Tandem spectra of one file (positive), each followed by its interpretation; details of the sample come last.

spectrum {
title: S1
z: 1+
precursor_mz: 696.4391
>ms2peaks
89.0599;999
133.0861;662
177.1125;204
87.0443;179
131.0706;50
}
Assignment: [M+NH4]+ of C30H62O16, probably HO-PEG15-OH, OCCOCCOCCOCCOCCOCCOCCOCCOCCOCCOCCOCCOCCOCCOCCO. Class: Organooxygen compounds. Confidence 0.89. tR 4.9 min.
Possible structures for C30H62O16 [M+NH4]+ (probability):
- 89% HO-PEG15-OH, OCCOCCOCCOCCOCCOCCOCCOCCOCCOCCOCCOCCOCCOCCOCCO
- 11% not listed
Peaks:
- 177.1125 = C8H17O4+ from *CCOCCOCCOCCO
- 133.0861 = C6H13O3+ from *CCOCCOCCO
- 131.0706 = C6H11O3+
- 89.0599 = C4H9O2+ from *CCOCCO
- 87.0443 = C4H7O2+

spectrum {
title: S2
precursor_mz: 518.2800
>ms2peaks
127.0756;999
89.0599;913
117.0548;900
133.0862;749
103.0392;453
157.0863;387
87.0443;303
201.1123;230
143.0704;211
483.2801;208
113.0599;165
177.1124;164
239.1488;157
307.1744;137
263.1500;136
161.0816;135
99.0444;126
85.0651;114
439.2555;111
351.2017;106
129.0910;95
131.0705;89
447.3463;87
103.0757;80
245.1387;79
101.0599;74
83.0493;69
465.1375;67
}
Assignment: Tentative composition C21H44NO13+. Confidence 0.69. tR 4.9 min.
Peaks:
- 439.2555 = C20H39O10+ (loss of CH5NO3)
- 351.2017 = C16H31O8+ (loss of C5H13NO5)
- 263.1500 = C12H23O6+
- 245.1387 = C12H21O5+
- 239.1488 = C10H23O6+
- 201.1123 = C10H17O4+
- 177.1124 = C8H17O4+
- 161.0816 = C7H13O4+
- 157.0863 = C8H13O3+
- 143.0704 = C7H11O3+
- 133.0862 = C6H13O3+
- 131.0705 = C6H11O3+
- 129.0910 = C7H13O2+
- 127.0756 = C7H11O2+
- 117.0548 = C5H9O3+
- 113.0599 = C6H9O2+
- 103.0757 = C5H11O2+
- 103.0392 = C4H7O3+
- 101.0599 = C5H9O2+
- 99.0444 = C5H7O2+
- 89.0599 = C4H9O2+
- 87.0443 = C4H7O2+
- 85.0651 = C5H9O+
- 83.0493 = C5H7O+

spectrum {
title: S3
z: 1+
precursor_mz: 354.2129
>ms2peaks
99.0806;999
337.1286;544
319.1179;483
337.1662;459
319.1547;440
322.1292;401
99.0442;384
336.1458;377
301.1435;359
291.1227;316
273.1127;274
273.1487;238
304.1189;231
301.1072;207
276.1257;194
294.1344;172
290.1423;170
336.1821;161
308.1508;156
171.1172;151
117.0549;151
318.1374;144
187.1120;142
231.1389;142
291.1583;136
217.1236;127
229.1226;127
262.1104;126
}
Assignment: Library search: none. Formula: undetermined. Fragments with one fitting formula: 117.0549 C5H9O3+, 99.0806 C6H11O+, 99.0442 C5H7O2+. tR 4.9 min.

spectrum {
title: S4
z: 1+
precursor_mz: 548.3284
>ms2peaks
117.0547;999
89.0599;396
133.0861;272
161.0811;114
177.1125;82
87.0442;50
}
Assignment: [M+NH4]+ of C23H46O13, probably COC(=O)COCCOCCOCCOCCOCCOCCOCCOCCOCCOCCO. Class: Carboxylic acids and derivatives. Confidence 0.73. tR 5.0 min.
Possible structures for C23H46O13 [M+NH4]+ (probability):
- 73% COC(=O)COCCOCCOCCOCCOCCOCCOCCOCCOCCOCCO
- 4% O=C(O)CCOCCOCCOCCOCCOCCOCCOCCOCCOCCOCCO
- 23% not listed
Peaks:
- 177.1125 = C8H17O4+ from *CCOCCOCCOCCO
- 161.0811 = C7H13O4+
- 133.0861 = C6H13O3+ from *CCOCCOCCO
- 117.0547 = C5H9O3+
- 89.0599 = C4H9O2+ from *CCOCCO
- 87.0442 = C4H7O2+

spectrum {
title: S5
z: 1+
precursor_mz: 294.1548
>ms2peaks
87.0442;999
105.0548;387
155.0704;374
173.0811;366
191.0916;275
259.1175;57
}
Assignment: Tentatively 3R-[3R-(3R-Hydroxybutyryloxy)-butyryloxy)buteric acid, CC(O)CC(=O)OC(C)CC(=O)OC(C)CC(=O)O (C12H20O7, [M+NH4]+). Class: Carboxylic acids and derivatives. Confidence 0.70. tR 5.0 min.
Possible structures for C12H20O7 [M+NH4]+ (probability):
- 70% 3R-[3R-(3R-Hydroxybutyryloxy)-butyryloxy)buteric acid, CC(O)CC(=O)OC(C)CC(=O)OC(C)CC(=O)O
- 30% not listed
Peaks:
- 259.1175 = C12H19O6+ (loss of H2O + NH3)
- 191.0916 = C8H15O5+ (loss of C4H9NO2)
- 173.0811 = C8H13O4+ (loss of C4H11NO3)
- 155.0704 = C8H11O3+ (loss of C4H13NO4)
- 105.0548 = C4H9O3+ (loss of C8H15NO4)
- 87.0442 = C4H7O2+

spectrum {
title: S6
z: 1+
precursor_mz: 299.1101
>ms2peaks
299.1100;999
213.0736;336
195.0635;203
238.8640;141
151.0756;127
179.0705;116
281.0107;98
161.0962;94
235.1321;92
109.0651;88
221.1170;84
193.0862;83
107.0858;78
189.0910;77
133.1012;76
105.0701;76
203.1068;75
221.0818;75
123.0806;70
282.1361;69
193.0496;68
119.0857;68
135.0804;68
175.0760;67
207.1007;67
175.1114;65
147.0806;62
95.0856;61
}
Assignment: Ion C12H20NaO7+, likely [M+Na]+ of C12H20O7; structure open. A better scan would help confirm this. Confidence 0.92. tR 5.0 min.
Possible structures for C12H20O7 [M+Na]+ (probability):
- 20% 3R-[3R-(3R-Hydroxybutyryloxy)-butyryloxy)buteric acid, CC(O)CC(=O)OC(C)CC(=O)OC(C)CC(=O)O
- 80% not listed
Peaks:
- 299.1100 = C12H20NaO7+ precursor
- 221.0818 = C12H13O4+ (loss of H7NaO3)
- 213.0736 = C8H14NaO5+ (loss of C4H6O2)
- 195.0635 = C8H12NaO4+ (loss of C4H8O3)
- 193.0862 = C11H13O3+ (loss of CH7NaO4)
- 193.0496 = C10H9O4+ (loss of C2H11NaO3)
- 179.0705 = C10H11O3+ (loss of C2H9NaO4)
- 175.0760 = C11H11O2+ (loss of CH9NaO5)
- 161.0962 = C11H13O+ (loss of CH7NaO6)
- 151.0756 = C9H11O2+ (loss of C3H9NaO5)
- 147.0806 = C10H11O+ (loss of C2H9NaO6)
- 135.0804 = C9H11O+ (loss of C3H9NaO6)
- 133.1012 = C10H13+ (loss of C2H7NaO7)
- 123.0806 = C8H11O+ (loss of C4H9NaO6)
- 119.0857 = C9H11+ (loss of C3H9NaO7)
- 109.0651 = C7H9O+ (loss of C5H11NaO6)
- 107.0858 = C8H11+ (loss of C4H9NaO7)
- 105.0701 = C8H9+ (loss of C4H11NaO7)
- 95.0856 = C7H11+

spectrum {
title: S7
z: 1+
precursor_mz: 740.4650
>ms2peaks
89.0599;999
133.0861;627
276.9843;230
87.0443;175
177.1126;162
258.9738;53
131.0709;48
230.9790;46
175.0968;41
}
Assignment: [M+NH4]+ of C32H66O17, probably HO-PEG16-OH, OCCOCCOCCOCCOCCOCCOCCOCCOCCOCCOCCOCCOCCOCCOCCOCCO. Class: Organooxygen compounds. Confidence 0.82. tR 5.0 min.
Possible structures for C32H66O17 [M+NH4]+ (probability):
- 82% HO-PEG16-OH, OCCOCCOCCOCCOCCOCCOCCOCCOCCOCCOCCOCCOCCOCCOCCOCCO
- 18% not listed
Peaks:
- 177.1126 = C8H17O4+ from *CCOCCOCCOCCO
- 175.0968 = C8H15O4+
- 133.0861 = C6H13O3+ from *CCOCCOCCO
- 131.0709 = C6H11O3+
- 89.0599 = C4H9O2+ from *CCOCCO
- 87.0443 = C4H7O2+

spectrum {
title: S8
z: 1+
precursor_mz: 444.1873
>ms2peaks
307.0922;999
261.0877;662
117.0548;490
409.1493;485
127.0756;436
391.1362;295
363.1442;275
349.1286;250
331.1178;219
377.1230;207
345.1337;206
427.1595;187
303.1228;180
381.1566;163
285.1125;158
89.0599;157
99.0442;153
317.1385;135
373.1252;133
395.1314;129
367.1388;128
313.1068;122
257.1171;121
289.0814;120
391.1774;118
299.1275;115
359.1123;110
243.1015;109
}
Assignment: Ion C20H30NO10+, likely [M+NH4]+ of C20H26O10; structure open. Confidence 0.95. tR 5.0 min.
Peaks:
- 427.1595 = C20H27O10+ (loss of NH3)
- 409.1493 = C20H25O9+ (loss of H2O + NH3)
- 377.1230 = C19H21O8+ (loss of CH9NO2)
- 367.1388 = C18H23O8+ (loss of C2H7NO2)
- 363.1442 = C19H23O7+ (loss of CH7NO3)
- 359.1123 = C19H19O7+ (loss of CH11NO3)
- 349.1286 = C18H21O7+ (loss of C2H9NO3)
- 345.1337 = C19H21O6+ (loss of CH9NO4)
- 331.1178 = C18H19O6+ (loss of C2H11NO4)
- 317.1385 = C18H21O5+ (loss of C2H9NO5)
- 313.1068 = C18H17O5+ (loss of C2H13NO5)
- 303.1228 = C17H19O5+ (loss of C3H11NO5)
- 299.1275 = C18H19O4+ (loss of C2H11NO6)
- 285.1125 = C17H17O4+ (loss of C3H13NO6)
- 243.1015 = C15H15O3+
- 127.0756 = C7H11O2+
- 117.0548 = C5H9O3+
- 99.0442 = C5H7O2+
- 89.0599 = C4H9O2+

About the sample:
Source given for the study: environmental samples
Mass spectrometer: Q Exactive
Material: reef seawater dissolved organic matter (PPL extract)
Setting: coral reef, Moorea
Extract: solid-phase extraction (PPL)
Study: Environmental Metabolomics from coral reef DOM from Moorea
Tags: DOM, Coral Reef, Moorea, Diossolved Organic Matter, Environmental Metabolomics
